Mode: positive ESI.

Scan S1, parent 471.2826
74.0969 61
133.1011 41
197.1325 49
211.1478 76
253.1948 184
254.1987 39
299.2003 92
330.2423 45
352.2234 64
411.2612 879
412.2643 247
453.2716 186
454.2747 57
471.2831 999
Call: Ranked ion formulas (unconfirmed): C25H40N2NaO5+ 0.48. Precursor loses H2O to 453.2716, C2H4O2 to 411.2612. Small ions: 74.0969 C4H12N+. It comes off at 302 s.

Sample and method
Source given for the study: environmental samples
Instrument: Q Exactive HF
Preparation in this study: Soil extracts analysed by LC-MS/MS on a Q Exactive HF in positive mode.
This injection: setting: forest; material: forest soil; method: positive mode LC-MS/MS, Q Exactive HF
Title: Tuebingen Forest Soil Meta-Metabolome
